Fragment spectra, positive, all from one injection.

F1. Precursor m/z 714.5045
81.0702 [19](C6H9+) 83.0857 [8](C6H11+) 85.1016 [5](C6H13+) 91.9058 [8] 95.0857 [18](C7H11+) 97.1015 [8](C7H13+) 109.1014 [9](C8H13+) 111.1169 [5](C8H15+) 120.9663 [100] 123.1167 [6](C9H15+) 145.9981 [5](C2H6NNaO3P+) 151.1481 [5](C11H19+) 164.0086 [94](C2H8NNaO4P+) 178.0242 [8](C3H10NNaO4P+) 401.2068 [6](C18H35NaO6P+) 461.3434 [4] 525.4807 [20] 537.4883 [21] 551.5015 [30] 559.4727 [23] 573.4847 [34](C35H66NaO4+) 657.4474 [31](C34H67NaO8P+ (C3H7N lost)) 671.4634 [25](C35H69NaO8P+ (C2H5N lost)) 708.0927 [5] 714.5051 [45](precursor)
Annotation: Ion formula C37H74NNaO8P+; adduct and structure open. Estimated probability 0.97. RT = 368 s

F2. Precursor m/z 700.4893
81.0702 [23](C6H9+) 83.0857 [19](C6H11+) 85.1014 [13](C6H13+) 91.9046 [8] 95.0859 [31](C7H11+) 95.8895 [7] 97.1012 [7](C7H13+) 109.1015 [15](C8H13+) 111.1170 [8](C8H15+) 120.9663 [100] 123.1168 [10](C9H15+) 138.0586 [5] 164.0086 [75](C2H8NNaO4P+) 178.0241 [22](C3H10NNaO4P+) 240.1550 [6] 280.7162 [5] 344.8132 [6] 401.2056 [8](C18H35NaO6P+) 511.4695 [7] 523.4735 [84](C33H63O4+) 537.4872 [28] 545.4541 [78](C33H62NaO4+) 559.4702 [19](C34H64NaO4+) 643.4307 [75](C33H65NaO8P+ (C3H7N lost)) 657.4438 [14] 662.1271 [7] 700.4879 [48](precursor)
Annotation: Ion formula C36H72NNaO8P+; adduct and structure open. Estimated probability 0.97. RT = 369 s

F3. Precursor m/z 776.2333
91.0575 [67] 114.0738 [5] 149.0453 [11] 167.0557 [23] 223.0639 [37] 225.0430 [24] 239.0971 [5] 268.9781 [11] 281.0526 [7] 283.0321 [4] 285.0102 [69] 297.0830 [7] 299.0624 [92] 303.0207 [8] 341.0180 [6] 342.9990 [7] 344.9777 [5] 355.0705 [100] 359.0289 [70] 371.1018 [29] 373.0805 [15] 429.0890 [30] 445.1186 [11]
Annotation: Likely siloxane background ion. Estimated probability 0.95. RT = 376 s

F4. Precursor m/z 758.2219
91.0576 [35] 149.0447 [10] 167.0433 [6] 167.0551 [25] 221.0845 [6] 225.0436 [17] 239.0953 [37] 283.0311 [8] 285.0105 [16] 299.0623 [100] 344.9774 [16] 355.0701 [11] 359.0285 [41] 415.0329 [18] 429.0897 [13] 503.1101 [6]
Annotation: Likely siloxane background ion. Estimated probability 0.95. RT = 376 s

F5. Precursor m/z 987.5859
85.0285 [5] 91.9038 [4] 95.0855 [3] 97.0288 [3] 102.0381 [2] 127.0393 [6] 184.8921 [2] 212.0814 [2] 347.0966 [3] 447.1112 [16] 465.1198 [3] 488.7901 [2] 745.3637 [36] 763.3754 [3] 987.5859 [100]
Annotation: Low-mass fragments fit 127.0393 C6H7O3+, 97.0288 C5H5O2+, 95.0855 C7H11+, 85.0285 C4H5O2+. Formula: undetermined. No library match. RT = 378 s

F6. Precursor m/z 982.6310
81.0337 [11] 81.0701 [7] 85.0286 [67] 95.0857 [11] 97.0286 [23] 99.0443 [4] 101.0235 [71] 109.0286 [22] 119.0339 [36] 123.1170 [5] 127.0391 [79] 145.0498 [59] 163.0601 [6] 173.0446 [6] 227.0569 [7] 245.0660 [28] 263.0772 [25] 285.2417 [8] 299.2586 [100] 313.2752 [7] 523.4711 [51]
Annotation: Low-mass fragments fit 127.0391 C6H7O3+, 123.1170 C9H15+, 109.0286 C6H5O2+, 101.0235 C4H5O3+, 97.0286 C5H5O2+, 95.0857 C7H11+, 85.0286 C4H5O2+, 81.0701 C6H9+, 81.0337 C5H5O+. Formula: undetermined. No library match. RT = 378 s

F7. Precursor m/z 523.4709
81.0702 [28](C6H9+) 83.0858 [18](C6H11+) 85.1014 [11](C6H13+) 95.0856 [49](C7H11+) 97.1013 [16](C7H13+) 98.9932 [5] 109.1011 [20](C8H13+) 111.1172 [10](C8H15+) 123.1169 [12](C9H15+) 137.1330 [10](C10H17+) 151.1486 [6](C11H19+) 299.0061 [5] 302.0054 [4] 357.6878 [5] 430.8890 [4] 482.0851 [5] 523.4722 [100](precursor)
Annotation: Best ion formula, uncertain: C33H63O4+. Estimated probability 0.66. RT = 383 s

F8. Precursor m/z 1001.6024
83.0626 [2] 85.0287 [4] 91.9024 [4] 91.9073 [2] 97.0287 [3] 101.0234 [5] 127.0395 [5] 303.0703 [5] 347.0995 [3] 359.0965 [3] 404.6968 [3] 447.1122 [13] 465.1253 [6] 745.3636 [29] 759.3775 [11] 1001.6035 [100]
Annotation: Low-mass fragments fit 127.0395 C6H7O3+, 101.0234 C4H5O3+, 97.0287 C5H5O2+, 85.0287 C4H5O2+. Formula: undetermined. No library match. RT = 389 s

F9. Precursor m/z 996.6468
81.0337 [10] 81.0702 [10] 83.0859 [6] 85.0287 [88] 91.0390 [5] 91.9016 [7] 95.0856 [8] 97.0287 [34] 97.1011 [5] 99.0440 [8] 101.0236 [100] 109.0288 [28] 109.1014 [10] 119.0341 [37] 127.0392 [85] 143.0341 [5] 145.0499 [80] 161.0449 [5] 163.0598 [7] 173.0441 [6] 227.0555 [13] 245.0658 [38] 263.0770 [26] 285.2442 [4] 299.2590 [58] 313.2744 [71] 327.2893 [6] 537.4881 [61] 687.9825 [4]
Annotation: Low-mass fragments fit 127.0392 C6H7O3+, 109.1014 C8H13+, 109.0288 C6H5O2+, 101.0236 C4H5O3+, 97.1011 C7H13+, 97.0287 C5H5O2+, 95.0856 C7H11+, 85.0287 C4H5O2+, 83.0859 C6H11+, 81.0702 C6H9+, 81.0337 C5H5O+. Formula: undetermined. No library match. RT = 389 s

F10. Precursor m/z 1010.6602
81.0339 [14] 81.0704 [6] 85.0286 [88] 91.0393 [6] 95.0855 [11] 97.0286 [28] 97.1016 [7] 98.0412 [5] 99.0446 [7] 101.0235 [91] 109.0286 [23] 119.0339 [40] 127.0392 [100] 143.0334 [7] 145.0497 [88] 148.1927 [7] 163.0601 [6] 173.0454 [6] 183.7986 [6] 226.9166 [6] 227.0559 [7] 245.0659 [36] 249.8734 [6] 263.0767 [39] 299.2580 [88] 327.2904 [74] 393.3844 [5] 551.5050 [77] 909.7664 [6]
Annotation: Low-mass fragments fit 127.0392 C6H7O3+, 109.0286 C6H5O2+, 101.0235 C4H5O3+, 99.0446 C5H7O2+, 97.1016 C7H13+, 97.0286 C5H5O2+, 95.0855 C7H11+, 91.0393 C3H7O3+, 85.0286 C4H5O2+, 81.0704 C6H9+, 81.0339 C5H5O+. Formula: undetermined. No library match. RT = 402 s

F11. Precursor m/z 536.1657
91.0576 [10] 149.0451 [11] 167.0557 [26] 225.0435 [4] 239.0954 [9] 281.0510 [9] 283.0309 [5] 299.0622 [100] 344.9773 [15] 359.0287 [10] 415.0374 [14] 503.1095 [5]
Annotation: Likely siloxane background ion. Estimated probability 0.95. RT = 403 s

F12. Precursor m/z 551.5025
81.0703 [37](C6H9+) 83.0858 [18](C6H11+) 85.1014 [14](C6H13+) 91.9060 [4] 95.0857 [46](C7H11+) 97.1014 [21](C7H13+) 109.1015 [25](C8H13+) 111.1171 [10](C8H15+) 123.1171 [14](C9H15+) 125.1323 [3](C9H17+) 125.8322 [3] 137.1328 [4](C10H17+) 165.9585 [3] 219.9268 [3] 251.3158 [3] 327.2924 [3] 551.5045 [100](precursor)
Annotation: Best ion formula, uncertain: C35H67O4+. Estimated probability 0.70. RT = 415 s

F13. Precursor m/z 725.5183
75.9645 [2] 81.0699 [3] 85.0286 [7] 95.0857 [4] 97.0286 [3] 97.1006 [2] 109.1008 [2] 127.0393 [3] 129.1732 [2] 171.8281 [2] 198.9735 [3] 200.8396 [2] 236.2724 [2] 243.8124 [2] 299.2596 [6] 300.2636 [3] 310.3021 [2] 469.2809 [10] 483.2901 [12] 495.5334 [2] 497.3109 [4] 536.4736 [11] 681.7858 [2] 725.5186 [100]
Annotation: Best ion formula, uncertain: C39H74NaO10+. This scan alone may not settle the call. RT = 420 s

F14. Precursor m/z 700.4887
81.0702 [20](C6H9+) 81.9604 [7] 83.0859 [13](C6H11+) 85.1013 [11](C6H13+) 90.9890 [6] 95.0857 [21](C7H11+) 97.1012 [11](C7H13+) 100.0731 [5] 109.1012 [15](C8H13+) 120.9663 [99] 123.1168 [11](C9H15+) 164.0092 [41](C2H8NNaO4P+) 178.0242 [20](C3H10NNaO4P+) 363.0182 [7] 419.2145 [7] 523.4723 [90] 537.4936 [8] 545.4545 [100] 559.4657 [11] 643.4328 [73](C33H65NaO8P+ (C3H7N lost)) 657.4467 [11](C34H67NaO8P+ (C2H5N lost)) 700.4886 [36](precursor)
Annotation: Likely formula C36H72NO8P ([M+Na]+, ion C36H72NNaO8P+). Estimated probability 0.97. RT = 420 s.
Candidates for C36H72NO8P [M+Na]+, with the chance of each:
CCCCCCCCCCCCCCC(=O)OCC(COP(=O)(O)OCCNC)OC(=O)CCCCCCCCCCCCCC 0.30
CCCCCCCCCCCCCCC(=O)OCC(COP(=O)(O)OCCCN)OC(=O)CCCCCCCCCCCCCC 0.04
other 0.66

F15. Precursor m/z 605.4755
81.0701 [4](C6H9+) 83.0857 [2](C6H11+) 85.1013 [3](C6H13+) 95.0856 [5](C7H11+) 97.1014 [2](C7H13+) 109.1013 [3](C8H13+) 111.1171 [2](C8H15+) 123.1170 [2](C9H15+) 243.2315 [2](C15H31O2+) 299.2585 [30](C18H35O3+) 307.2247 [35](C17H32NaO3+) 321.2405 [2](C18H34NaO3+) 605.4758 [100](precursor)
Annotation: Best ion formula, uncertain: C35H66NaO6+. RT = 430 s

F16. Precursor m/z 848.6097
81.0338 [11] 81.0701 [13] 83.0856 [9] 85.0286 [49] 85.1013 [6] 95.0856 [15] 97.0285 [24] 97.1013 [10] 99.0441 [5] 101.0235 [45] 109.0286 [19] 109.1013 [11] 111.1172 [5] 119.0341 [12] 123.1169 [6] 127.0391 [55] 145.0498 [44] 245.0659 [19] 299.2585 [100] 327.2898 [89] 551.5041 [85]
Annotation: Low-mass fragments fit 127.0391 C6H7O3+, 123.1169 C9H15+, 111.1172 C8H15+, 109.1013 C8H13+, 109.0286 C6H5O2+, 101.0235 C4H5O3+, 97.1013 C7H13+, 97.0285 C5H5O2+, 95.0856 C7H11+, 85.1013 C6H13+, 85.0286 C4H5O2+, 83.0856 C6H11+, 81.0701 C6H9+, 81.0338 C5H5O+. Formula: undetermined. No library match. RT = 430 s

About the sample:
Source: Bacillus subtilis
MS platform: Q Exactive
Study design: Bacillus subtilis variants recovered before (pre-ST) and after (post-ST) coculture with the soil fungus Setophoma terrestris were profiled by LC-MS/MS. The study asks how the metabolome changed, notably lipopeptides, and what drives the gain of antifungal activity. Many runs here (Bsub4_N) are bioactivity-guided fractions.
Title: Bacillus-Fungus interaction IV
Repository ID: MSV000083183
